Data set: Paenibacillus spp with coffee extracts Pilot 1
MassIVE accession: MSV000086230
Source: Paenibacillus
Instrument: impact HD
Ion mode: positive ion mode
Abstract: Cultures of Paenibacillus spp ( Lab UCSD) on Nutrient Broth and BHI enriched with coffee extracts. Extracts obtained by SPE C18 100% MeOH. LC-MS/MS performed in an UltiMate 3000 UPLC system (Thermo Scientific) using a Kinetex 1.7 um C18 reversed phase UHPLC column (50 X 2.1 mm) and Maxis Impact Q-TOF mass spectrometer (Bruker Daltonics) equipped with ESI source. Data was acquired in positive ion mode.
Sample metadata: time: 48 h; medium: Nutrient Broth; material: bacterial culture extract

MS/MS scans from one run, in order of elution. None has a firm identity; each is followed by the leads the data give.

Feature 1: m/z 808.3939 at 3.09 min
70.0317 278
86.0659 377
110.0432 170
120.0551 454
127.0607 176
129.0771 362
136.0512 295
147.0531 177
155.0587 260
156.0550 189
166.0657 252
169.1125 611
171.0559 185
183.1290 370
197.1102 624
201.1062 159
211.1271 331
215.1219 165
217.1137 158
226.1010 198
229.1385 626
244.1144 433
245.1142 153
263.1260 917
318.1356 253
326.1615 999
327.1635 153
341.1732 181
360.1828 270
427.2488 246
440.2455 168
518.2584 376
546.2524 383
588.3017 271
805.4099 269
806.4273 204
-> By mass alone: 156.0550 C9H6N3+.

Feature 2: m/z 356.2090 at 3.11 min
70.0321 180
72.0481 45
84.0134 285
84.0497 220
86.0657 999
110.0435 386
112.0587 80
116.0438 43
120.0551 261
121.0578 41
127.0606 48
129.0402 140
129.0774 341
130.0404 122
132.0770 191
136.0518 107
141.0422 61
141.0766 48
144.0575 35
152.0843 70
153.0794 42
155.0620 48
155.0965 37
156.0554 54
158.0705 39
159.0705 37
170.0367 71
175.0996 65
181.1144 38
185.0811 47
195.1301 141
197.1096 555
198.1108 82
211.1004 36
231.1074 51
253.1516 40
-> By mass alone: 156.0554 C9H6N3+.

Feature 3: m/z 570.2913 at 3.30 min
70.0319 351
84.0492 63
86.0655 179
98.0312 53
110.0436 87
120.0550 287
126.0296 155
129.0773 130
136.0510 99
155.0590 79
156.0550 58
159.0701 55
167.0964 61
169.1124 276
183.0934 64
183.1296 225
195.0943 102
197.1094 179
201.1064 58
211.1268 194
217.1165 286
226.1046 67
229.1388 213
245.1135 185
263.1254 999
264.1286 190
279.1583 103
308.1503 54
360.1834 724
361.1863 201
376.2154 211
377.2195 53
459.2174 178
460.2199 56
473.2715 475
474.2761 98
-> By mass alone: 156.0550 C9H6N3+.

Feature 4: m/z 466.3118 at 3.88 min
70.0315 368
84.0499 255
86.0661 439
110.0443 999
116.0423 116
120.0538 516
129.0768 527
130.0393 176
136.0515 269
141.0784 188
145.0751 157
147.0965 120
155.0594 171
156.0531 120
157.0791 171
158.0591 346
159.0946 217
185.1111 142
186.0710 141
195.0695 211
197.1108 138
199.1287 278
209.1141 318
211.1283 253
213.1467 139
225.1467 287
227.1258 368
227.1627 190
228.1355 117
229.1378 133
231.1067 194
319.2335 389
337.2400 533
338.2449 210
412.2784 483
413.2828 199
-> Precursor loses 3 H2O to 412.2784. By mass alone: 130.0393 C7H4N3+.

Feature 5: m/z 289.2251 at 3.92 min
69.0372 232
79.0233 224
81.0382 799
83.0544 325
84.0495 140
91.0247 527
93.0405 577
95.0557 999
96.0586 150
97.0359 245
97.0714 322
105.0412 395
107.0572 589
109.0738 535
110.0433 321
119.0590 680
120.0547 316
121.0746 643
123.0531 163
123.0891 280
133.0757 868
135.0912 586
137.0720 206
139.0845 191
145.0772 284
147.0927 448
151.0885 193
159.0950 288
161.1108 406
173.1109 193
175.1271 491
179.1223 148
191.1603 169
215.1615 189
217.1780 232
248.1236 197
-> By mass alone: 135.0912 C8H11N2+, 133.0757 C8H9N2+.

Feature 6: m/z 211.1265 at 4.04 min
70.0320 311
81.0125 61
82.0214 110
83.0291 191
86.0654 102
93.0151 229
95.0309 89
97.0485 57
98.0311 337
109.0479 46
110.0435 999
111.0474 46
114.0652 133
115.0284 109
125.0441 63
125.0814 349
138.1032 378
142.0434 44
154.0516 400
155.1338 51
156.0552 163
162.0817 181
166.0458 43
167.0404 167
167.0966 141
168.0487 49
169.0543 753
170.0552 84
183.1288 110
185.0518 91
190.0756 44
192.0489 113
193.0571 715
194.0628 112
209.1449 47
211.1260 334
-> No confident match or formula.

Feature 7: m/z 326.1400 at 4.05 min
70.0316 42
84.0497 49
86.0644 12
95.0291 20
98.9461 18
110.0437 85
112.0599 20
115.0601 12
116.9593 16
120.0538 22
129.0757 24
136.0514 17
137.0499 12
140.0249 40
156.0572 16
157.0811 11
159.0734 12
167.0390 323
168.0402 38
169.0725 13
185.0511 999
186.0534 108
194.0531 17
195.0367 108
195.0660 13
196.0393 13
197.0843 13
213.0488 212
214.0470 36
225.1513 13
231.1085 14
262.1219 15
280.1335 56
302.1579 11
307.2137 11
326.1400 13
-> Ion formula probably C19H20NO4+. A better scan would help confirm this. Much of the strong signal is not assigned to this ion.

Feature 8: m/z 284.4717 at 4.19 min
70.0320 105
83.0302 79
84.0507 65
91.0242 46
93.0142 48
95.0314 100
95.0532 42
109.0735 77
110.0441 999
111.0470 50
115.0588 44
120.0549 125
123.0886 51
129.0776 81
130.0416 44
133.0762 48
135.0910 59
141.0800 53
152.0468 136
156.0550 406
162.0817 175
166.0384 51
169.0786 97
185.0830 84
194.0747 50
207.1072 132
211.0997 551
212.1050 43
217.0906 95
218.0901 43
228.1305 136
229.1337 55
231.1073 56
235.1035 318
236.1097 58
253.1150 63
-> Unknown.

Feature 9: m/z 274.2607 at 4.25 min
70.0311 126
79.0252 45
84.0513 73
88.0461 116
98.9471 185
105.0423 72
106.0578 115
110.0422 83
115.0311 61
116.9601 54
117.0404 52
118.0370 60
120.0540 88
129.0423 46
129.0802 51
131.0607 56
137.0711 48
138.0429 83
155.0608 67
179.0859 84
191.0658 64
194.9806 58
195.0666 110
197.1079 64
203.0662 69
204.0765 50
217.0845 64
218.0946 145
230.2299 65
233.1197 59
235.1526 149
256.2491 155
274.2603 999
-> Precursor loses H2O to 256.2491.

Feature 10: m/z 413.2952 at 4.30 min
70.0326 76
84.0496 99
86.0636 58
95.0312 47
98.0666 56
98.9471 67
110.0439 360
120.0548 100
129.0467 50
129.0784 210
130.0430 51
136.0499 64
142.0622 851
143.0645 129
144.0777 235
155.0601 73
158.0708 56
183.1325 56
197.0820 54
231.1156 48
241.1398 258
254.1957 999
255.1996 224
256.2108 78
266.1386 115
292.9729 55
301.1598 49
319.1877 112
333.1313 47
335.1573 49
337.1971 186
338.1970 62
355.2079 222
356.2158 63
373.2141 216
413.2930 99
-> By mass alone: 158.0708 C9H8N3+.

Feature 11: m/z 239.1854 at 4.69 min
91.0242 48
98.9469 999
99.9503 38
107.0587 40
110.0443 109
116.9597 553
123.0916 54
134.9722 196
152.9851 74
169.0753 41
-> Likely inorganic or metal-containing ion. Estimated probability 0.80.

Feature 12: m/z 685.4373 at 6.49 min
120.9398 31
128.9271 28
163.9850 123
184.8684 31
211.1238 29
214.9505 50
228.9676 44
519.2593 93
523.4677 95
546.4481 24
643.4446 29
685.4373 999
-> Composition C42H63NaO4P+; not identified further. This ion alone may not settle the call.

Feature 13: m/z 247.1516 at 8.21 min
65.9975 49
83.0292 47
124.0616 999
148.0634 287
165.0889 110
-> Not annotated.

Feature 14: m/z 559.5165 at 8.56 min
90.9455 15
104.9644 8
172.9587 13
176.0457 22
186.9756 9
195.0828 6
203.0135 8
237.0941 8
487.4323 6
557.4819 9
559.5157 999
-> Likely inorganic or metal-containing ion. A better scan would help confirm this. Estimated probability 0.78.

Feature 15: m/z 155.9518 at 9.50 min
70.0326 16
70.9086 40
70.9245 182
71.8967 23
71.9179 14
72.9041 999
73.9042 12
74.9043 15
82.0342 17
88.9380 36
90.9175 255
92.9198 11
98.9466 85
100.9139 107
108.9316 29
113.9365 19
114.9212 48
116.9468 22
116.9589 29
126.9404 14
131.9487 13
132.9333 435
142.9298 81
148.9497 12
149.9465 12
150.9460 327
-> Likely inorganic or metal-containing ion. Estimated probability 0.80.

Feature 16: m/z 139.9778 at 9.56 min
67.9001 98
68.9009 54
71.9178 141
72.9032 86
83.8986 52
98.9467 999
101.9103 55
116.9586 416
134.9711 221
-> Likely inorganic or metal-containing ion. Estimated probability 0.80.

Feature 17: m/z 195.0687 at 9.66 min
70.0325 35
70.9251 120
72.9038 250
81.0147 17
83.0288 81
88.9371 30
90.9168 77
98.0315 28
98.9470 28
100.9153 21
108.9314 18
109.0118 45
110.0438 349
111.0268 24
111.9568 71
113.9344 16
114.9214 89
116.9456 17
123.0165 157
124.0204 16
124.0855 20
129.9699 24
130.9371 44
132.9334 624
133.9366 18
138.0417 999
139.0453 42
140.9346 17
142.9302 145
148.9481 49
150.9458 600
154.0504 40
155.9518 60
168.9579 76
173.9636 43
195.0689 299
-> Likely inorganic or metal-containing ion. Estimated probability 0.80.

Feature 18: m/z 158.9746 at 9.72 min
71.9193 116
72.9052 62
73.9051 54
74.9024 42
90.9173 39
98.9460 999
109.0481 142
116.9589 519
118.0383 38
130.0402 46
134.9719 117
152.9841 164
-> Likely inorganic or metal-containing ion. Estimated probability 0.80.
